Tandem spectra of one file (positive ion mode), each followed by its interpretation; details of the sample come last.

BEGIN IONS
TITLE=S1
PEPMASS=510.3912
104.1085 49
106.1103 5
108.0502 6
124.9993 20 C2H6O4P+
184.0735 100 C5H15NO4P+
185.0651 7
237.1316 6
510.3936 35 C26H57NO6P+ precursor
END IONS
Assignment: Ion formula probably C26H57NO6P+. The call may need more than this one scan. RT 394 s.

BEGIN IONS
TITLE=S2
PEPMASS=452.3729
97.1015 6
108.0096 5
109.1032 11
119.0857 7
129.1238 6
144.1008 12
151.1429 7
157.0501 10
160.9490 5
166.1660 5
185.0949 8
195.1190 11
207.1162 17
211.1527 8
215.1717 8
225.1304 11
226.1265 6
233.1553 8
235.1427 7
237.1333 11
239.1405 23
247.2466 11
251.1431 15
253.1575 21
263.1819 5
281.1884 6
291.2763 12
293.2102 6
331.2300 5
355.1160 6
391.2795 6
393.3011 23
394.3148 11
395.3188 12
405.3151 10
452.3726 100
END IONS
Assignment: By mass alone: 119.0857 C9H11+, 97.1015 C7H13+. RT 386 s.

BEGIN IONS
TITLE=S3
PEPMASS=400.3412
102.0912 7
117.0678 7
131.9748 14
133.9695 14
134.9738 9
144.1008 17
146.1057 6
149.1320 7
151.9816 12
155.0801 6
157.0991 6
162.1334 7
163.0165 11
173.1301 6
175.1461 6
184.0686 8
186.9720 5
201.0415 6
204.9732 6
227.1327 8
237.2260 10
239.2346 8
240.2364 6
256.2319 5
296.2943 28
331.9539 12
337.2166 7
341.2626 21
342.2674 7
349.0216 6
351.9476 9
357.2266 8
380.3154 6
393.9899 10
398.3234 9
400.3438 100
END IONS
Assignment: Ion formula probably C23H46NO4+. RT 352 s.

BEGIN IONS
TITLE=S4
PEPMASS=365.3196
107.0865 17
109.1005 16 C8H13+
119.0856 15 C9H11+
121.1007 17 C9H13+
133.1003 23 C10H13+
135.1161 13 C10H15+
143.0828 12
145.1006 35 C11H13+
147.1159 41 C11H15+
157.1016 17 C12H13+
159.1155 39
161.1320 18 C12H17+
163.1488 17 C12H19+
171.1170 26 C13H15+
173.1321 40 C13H17+
175.1493 12
185.1318 20 C14H17+
187.1474 34 C14H19+
197.1301 12
199.1476 35 C15H19+
201.1627 28 C15H21+
213.1639 46 C16H21+
215.1796 29 C16H23+
227.1796 25 C17H23+
229.1929 19
239.1811 16
241.1953 15 C18H25+
253.1947 36 C19H25+
254.2010 31
255.2094 48 C19H27+
257.2278 17
281.2261 48 C21H29+ (C6H12 lost)
282.2350 19
283.2405 16 C21H31+ (C6H10 lost)
309.2562 16 C23H33+ (C4H8 lost)
365.3197 100 C27H41+ precursor
END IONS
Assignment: Ion formula probably C27H41+. May be an in-source fragment. RT 312 s.

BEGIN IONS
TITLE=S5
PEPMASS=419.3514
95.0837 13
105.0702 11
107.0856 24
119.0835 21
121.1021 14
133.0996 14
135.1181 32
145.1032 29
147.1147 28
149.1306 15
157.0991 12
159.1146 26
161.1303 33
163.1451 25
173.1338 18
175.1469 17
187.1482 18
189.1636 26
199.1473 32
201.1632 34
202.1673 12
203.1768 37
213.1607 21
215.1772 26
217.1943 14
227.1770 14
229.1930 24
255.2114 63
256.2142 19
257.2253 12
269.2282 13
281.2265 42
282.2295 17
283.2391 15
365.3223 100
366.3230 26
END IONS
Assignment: Composition C27H47O3+; not identified further. Some main peaks are unassigned, so the spectrum may be mixed. RT 318 s.

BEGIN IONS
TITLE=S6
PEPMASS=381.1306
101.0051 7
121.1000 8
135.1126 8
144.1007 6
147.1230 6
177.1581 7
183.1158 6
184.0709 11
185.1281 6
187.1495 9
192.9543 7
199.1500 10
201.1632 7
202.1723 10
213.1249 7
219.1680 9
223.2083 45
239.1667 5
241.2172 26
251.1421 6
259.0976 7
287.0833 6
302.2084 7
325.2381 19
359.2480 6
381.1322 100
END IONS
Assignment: Ion formula probably C20H22NaO6+. RT 336 s.

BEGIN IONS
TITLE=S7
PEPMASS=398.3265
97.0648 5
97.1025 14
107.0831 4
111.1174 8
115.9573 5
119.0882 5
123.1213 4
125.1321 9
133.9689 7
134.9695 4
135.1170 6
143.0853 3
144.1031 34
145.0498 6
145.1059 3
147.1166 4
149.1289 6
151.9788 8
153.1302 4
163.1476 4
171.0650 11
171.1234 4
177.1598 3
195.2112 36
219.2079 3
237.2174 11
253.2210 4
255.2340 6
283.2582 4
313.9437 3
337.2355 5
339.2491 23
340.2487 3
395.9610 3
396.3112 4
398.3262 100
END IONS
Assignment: Composition C23H44NO4+; not identified further. RT 339 s.

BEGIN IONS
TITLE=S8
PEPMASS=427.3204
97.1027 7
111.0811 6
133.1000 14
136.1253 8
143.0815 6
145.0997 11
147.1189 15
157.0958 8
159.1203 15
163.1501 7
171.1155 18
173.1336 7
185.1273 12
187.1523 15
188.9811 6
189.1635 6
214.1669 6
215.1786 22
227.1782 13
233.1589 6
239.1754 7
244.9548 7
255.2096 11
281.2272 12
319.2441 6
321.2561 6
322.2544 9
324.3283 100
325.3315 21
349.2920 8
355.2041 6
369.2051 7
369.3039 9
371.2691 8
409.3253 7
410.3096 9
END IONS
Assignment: Ion formula probably C28H43O3+. Some main peaks are unassigned, so the spectrum may be mixed. RT 384 s.

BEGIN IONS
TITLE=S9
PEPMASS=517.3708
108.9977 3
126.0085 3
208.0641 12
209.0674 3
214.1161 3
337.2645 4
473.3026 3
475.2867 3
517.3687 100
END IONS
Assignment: Composition C26H54NaO8+; not identified further. This ion alone may not settle the call. RT 391 s.

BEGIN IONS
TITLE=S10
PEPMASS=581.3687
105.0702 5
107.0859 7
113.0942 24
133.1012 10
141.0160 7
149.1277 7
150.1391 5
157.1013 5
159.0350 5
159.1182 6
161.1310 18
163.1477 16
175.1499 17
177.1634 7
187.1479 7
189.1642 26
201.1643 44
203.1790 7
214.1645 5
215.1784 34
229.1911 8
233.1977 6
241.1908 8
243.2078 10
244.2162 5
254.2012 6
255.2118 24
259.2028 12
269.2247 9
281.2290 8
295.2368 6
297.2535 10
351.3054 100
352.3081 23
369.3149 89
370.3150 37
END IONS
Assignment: By mass alone: 163.1477 C12H19+, 157.1013 C12H13+, 149.1277 C6H17N2O2+, 133.1012 C10H13+, 107.0859 C8H11+, 105.0702 C8H9+. RT 336 s.

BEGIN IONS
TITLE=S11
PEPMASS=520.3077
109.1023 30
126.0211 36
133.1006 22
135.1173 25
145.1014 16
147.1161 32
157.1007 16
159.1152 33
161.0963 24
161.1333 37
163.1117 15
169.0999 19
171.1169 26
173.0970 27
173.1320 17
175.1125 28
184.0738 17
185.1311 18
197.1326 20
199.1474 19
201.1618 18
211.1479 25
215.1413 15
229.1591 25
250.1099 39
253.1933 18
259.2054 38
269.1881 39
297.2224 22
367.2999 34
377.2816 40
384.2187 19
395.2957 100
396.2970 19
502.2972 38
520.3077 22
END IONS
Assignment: Losses from the precursor: H2O to 502.2972. By mass alone: 173.1320 C13H17+, 171.1169 C13H15+, 163.1117 C11H15O+, 157.1007 C12H13+, 147.1161 C11H15+, 145.1014 C11H13+, 133.1006 C10H13+. RT 332 s.

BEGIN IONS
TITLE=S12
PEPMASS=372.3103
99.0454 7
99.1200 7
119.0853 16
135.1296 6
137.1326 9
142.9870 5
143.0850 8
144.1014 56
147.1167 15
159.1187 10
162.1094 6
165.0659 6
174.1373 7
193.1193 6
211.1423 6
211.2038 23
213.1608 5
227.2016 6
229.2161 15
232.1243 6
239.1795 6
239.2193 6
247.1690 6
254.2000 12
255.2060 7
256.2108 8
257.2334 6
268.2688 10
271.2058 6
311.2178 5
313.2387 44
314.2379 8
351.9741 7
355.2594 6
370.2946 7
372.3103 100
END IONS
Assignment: Composition C21H42NO4+; not identified further. RT 324 s.

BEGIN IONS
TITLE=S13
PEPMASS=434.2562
95.0863 11 C7H11+
107.0849 8 C8H11+
108.0122 6
109.1008 9 C8H13+
119.0871 6
121.1020 28 C9H13+
126.0218 100 C2H8NO3S+
133.1018 14 C10H13+
135.1158 31 C10H15+
137.0963 6 C9H13O+
145.0958 5
147.1152 14
149.1320 15 C11H17+
153.1288 6
159.1178 10
161.1321 11 C12H17+
163.1103 9
165.1273 17 C11H17O+
175.1493 10
177.1273 9 C12H17O+
193.1564 6
220.0970 5 C12H14NO3+
241.1938 10 C18H25+
255.2097 19 C19H27+
258.2175 14
259.2134 14
260.2100 7
276.2292 7
277.2172 47
278.2164 8
320.2597 18
338.2686 5 C20H36NO3+ (CH4O3S lost)
356.2288 8
384.2211 32 C20H34NO4S+ (CH6O2 lost)
385.2218 6
402.2322 11
END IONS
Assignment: Ion formula probably C21H40NO6S+. RT 331 s.

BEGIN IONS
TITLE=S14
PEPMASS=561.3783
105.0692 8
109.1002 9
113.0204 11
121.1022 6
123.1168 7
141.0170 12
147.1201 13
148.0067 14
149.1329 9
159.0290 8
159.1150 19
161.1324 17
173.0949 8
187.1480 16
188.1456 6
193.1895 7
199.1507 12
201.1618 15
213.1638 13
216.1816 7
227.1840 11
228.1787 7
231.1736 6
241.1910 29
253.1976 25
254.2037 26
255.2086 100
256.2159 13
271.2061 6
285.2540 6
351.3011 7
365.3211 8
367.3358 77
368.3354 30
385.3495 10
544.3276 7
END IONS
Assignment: By mass alone: 161.1324 C12H17+, 149.1329 C11H17+, 123.1168 C9H15+, 105.0692 C8H9+. RT 335 s.

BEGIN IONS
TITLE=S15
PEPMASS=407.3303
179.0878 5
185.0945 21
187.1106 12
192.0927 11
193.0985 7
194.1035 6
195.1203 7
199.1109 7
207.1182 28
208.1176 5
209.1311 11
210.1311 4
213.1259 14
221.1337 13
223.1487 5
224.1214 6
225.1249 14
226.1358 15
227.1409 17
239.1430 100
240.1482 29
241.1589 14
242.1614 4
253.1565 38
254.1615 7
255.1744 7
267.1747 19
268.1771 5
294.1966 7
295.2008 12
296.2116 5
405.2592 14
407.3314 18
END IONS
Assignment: Ion formula probably C29H43O+. RT 366 s.

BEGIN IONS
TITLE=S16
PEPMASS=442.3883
95.0847 3 C7H11+
96.0878 3
101.0695 3
109.1016 7 C8H13+
111.0810 2 C7H11O+
123.1165 4 C9H15+
137.1363 5
142.0541 2
144.1024 13 C7H14NO2+
151.1525 3
165.0856 3
181.1197 3
182.1177 2 C10H16NO2+
207.2119 4
212.1426 2
218.1222 2
233.1305 2
237.2609 4
238.2566 2
263.2735 12 C19H35+
264.2747 3
281.2803 7
331.1273 2
337.2076 3
353.2896 2
381.2951 5
383.3163 27 C23H43O4+ (C3H9N lost)
384.3210 4
440.3724 8
442.3877 100 C26H52NO4+ precursor
END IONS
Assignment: Likely formula C26H51NO4 ([M+H]+, ion C26H52NO4+). Class: Fatty Acyls. RT 395 s.

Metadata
Study organism: Chordata
Mass spectrometer: maXis
Health: no disease reported
Extract: methanol (100%)
Animal group: birds
Method: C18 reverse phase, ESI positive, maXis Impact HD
Material: feces (bile acid extract)
Study: TEST Bile Acids
MassIVE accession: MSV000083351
